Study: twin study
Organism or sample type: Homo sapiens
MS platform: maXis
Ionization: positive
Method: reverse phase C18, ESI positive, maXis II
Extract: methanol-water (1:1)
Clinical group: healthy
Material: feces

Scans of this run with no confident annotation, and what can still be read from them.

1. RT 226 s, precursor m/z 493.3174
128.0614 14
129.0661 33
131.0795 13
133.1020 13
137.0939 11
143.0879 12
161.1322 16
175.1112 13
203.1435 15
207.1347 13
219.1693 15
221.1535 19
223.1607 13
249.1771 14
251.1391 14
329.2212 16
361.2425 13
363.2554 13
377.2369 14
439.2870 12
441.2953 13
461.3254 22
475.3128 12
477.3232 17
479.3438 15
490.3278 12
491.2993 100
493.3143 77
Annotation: Best ion formula, uncertain: C28H45O7+. This scan alone may not settle the call.

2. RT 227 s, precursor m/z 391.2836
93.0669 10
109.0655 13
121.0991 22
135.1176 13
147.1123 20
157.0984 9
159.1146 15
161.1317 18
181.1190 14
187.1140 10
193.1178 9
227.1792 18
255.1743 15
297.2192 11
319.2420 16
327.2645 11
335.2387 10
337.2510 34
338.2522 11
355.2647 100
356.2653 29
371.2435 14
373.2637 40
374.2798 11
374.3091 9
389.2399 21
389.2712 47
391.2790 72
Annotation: Precursor loses 3 H2O to 337.2510. Low-mass fragments fit 161.1317 C12H17+, 147.1123 C6H15N2O2+. Formula: undetermined. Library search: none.

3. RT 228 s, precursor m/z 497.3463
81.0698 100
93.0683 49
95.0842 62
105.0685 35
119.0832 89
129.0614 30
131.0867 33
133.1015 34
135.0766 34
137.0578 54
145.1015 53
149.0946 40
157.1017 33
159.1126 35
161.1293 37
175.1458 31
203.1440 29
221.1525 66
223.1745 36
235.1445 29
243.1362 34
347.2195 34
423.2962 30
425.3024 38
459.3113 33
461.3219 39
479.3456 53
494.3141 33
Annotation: Composition C28H49O7+; not identified further.

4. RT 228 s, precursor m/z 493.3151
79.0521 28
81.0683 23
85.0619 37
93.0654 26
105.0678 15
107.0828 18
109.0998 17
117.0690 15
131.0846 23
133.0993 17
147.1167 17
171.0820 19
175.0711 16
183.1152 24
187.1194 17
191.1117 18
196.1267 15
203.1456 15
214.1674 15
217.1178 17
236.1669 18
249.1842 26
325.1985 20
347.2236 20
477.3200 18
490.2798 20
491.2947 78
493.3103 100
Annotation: Best ion formula, uncertain: C28H45O7+. Some main peaks are unassigned, so the spectrum may be mixed.

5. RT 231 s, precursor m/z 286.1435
84.0788 3
100.0755 1
111.0798 2
112.0720 5
115.0535 24 C9H7+
116.0544 2
117.0081 1
129.0317 2
135.0437 25 C8H7O2+
136.0489 2
143.0472 25
144.0534 7
149.0531 1
150.0922 2
151.0911 2
151.1094 2
157.0714 2
157.0991 1
159.0416 3
171.0423 15 C11H7O2+
172.0434 3
173.0602 8
183.0298 2
197.0084 2
201.0543 75 C12H9O3+
202.0599 9
241.1331 1
286.1430 100 C17H20NO3+ precursor
Annotation: Composition C17H20NO3+; not identified further. Likely class: Benzodioxoles. This scan alone may not settle the call.

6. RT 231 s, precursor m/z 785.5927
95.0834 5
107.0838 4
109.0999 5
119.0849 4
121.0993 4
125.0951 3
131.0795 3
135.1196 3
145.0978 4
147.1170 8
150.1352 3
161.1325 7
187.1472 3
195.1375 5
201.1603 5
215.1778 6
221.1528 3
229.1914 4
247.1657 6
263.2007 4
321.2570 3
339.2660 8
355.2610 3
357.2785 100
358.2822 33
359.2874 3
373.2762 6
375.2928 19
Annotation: Composition C48H81O8+; not identified further.

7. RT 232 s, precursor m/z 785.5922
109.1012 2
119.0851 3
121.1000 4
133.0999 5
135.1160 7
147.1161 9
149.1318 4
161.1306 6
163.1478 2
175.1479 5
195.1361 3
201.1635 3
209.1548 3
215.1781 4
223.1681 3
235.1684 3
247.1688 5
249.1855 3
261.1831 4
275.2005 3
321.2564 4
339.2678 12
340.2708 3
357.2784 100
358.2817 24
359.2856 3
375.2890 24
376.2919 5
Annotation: Composition C48H81O8+; not identified further.

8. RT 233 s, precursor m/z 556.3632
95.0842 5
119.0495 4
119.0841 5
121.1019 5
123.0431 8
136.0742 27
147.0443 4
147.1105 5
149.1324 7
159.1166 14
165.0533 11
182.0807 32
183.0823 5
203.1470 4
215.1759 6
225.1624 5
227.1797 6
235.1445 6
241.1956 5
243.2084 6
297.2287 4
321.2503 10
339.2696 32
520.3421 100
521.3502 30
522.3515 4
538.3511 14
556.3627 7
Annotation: Composition C33H50NO6+; not identified further. This scan alone may not settle the call.

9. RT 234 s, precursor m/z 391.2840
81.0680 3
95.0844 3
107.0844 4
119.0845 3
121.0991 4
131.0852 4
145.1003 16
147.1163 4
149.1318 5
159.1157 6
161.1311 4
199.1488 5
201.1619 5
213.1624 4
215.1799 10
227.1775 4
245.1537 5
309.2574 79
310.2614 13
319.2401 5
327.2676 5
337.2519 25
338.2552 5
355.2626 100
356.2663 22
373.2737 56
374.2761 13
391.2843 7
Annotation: Composition C24H39O4+; not identified further. This scan alone may not settle the call.

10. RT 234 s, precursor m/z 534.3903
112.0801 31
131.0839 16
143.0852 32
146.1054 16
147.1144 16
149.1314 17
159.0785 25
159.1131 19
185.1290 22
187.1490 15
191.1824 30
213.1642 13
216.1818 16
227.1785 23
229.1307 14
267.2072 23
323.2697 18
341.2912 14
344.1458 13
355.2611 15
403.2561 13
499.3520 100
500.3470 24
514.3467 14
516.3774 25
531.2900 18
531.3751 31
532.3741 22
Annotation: Best ion formula, uncertain: C30H52N3O5+. This scan alone may not settle the call.

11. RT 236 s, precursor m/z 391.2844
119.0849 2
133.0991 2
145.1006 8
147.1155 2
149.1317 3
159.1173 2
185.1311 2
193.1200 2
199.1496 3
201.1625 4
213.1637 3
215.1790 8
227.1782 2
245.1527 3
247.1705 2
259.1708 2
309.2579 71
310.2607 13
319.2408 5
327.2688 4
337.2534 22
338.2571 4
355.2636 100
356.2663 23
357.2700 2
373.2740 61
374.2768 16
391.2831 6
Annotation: Composition C24H39O4+; not identified further. This scan alone may not settle the call.

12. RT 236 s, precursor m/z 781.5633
109.0277 7 C6H5O2+
121.0998 6 C9H13+
145.0984 28
146.0996 8
149.1207 8
159.1083 10
161.1326 10
172.1205 9
186.1378 13
201.1634 12 C15H21+
213.1614 11
215.1795 17
227.1820 6
275.2034 7
309.2548 65 C23H33+
310.2662 14
319.2400 8 C24H31+
337.2547 33
355.2649 54
356.2687 20
373.2728 77 C24H37O3+
374.2798 20 C24H38O3+•
375.2764 7
388.3195 7
391.2817 100 C24H39O4+
392.2930 26
423.1858 7
779.4877 7
Annotation: Composition C48H77O8+; not identified further. This scan alone may not settle the call.

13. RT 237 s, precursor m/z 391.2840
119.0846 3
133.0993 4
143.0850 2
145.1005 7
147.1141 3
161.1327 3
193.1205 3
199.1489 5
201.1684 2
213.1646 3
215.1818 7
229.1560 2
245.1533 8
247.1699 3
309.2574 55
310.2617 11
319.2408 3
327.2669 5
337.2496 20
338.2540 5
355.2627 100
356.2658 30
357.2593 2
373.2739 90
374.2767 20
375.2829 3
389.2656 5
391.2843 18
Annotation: Composition C24H39O4+; not identified further. This scan alone may not settle the call.

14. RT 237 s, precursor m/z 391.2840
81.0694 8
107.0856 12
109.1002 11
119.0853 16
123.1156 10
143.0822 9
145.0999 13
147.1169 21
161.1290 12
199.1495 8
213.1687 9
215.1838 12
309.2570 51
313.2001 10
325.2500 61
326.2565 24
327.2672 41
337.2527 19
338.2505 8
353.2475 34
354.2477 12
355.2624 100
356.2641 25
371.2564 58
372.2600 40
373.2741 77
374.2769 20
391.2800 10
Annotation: Composition C24H39O4+; not identified further. This scan alone may not settle the call.

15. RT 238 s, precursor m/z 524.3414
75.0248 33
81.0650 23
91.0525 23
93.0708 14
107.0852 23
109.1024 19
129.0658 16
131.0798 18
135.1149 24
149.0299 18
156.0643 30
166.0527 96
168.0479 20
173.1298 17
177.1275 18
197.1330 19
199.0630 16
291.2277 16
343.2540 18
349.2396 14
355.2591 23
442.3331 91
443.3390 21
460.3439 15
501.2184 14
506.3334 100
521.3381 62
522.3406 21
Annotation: Composition C29H50NO5S+; not identified further. This scan alone may not settle the call.

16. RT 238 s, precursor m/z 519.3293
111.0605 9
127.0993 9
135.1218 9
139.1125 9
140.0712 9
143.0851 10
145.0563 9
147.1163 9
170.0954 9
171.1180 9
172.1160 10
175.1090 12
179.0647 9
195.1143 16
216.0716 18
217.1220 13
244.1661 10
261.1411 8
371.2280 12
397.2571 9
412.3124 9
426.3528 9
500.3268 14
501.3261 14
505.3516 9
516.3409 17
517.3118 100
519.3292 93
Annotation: Best ion formula, uncertain: C28H48NaO7+.

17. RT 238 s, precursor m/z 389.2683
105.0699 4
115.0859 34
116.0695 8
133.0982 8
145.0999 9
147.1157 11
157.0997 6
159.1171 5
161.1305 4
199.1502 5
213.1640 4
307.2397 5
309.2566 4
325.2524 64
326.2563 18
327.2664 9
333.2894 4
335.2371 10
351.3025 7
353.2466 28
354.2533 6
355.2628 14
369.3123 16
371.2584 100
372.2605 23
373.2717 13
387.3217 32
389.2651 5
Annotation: Composition C24H37O4+; not identified further. This scan alone may not settle the call.

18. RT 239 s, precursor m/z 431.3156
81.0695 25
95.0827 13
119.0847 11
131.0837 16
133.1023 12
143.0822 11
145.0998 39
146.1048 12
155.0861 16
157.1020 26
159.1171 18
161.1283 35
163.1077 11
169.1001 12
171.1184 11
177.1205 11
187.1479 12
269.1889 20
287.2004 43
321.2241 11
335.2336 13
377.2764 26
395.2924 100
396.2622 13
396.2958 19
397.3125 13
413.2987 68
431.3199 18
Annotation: Composition C27H43O4+; not identified further. This scan alone may not settle the call.

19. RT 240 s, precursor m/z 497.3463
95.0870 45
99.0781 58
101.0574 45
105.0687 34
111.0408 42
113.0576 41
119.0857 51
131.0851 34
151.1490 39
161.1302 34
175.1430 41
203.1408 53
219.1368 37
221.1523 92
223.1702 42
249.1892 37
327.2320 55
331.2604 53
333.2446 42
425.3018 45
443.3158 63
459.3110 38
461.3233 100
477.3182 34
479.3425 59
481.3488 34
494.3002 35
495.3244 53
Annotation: Best ion formula, uncertain: C28H49O7+.
